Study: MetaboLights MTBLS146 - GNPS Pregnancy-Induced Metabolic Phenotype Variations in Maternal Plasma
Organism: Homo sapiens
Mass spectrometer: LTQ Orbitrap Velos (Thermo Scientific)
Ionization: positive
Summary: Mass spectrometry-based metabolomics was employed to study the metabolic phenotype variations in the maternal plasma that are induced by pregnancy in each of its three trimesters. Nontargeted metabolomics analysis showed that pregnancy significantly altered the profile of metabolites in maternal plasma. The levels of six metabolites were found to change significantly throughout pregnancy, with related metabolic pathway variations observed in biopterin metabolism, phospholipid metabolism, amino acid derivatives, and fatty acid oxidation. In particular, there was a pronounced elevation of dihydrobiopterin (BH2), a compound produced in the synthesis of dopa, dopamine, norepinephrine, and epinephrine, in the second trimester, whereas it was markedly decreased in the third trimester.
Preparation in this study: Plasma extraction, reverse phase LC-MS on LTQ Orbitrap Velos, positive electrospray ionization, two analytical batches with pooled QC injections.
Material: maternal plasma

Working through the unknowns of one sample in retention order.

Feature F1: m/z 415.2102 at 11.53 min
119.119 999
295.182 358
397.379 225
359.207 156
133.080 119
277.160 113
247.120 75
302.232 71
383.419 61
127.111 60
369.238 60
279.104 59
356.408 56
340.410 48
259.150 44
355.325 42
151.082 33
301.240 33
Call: Best ion formula, uncertain: C24H31O6+. This scan alone may not settle the call. Some main peaks are unassigned, so the spectrum may be mixed.

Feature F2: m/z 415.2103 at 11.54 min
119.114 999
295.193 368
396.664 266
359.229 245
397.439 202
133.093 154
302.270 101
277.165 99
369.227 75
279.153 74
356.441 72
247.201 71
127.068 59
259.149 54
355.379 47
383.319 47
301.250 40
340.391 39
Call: Best ion formula, uncertain: C24H31O6+. This scan alone may not settle the call. Some main peaks are unassigned, so the spectrum may be mixed.

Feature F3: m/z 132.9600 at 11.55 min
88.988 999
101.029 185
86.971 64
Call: Likely inorganic or metal-containing ion. This scan alone may not settle the call. Estimated probability 0.78.

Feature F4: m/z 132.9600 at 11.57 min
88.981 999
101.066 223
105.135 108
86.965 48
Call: Likely inorganic or metal-containing ion. Estimated probability 0.80.

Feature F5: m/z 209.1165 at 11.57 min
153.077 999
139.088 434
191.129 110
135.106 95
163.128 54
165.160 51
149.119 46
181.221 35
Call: Composition C12H17O3+; not identified further. This scan alone may not settle the call. Some main peaks are unassigned, so the spectrum may be mixed.

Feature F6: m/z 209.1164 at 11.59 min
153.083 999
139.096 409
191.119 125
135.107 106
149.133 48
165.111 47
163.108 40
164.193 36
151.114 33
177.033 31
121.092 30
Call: Composition C12H17O3+; not identified further. This scan alone may not settle the call. Some main peaks are unassigned, so the spectrum may be mixed.

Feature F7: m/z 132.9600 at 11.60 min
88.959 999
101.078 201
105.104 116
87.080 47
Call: Likely inorganic or metal-containing ion. This scan alone may not settle the call. Estimated probability 0.78.

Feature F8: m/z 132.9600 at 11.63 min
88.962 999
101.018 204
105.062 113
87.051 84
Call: Likely inorganic or metal-containing ion. This scan alone may not settle the call. Estimated probability 0.78.
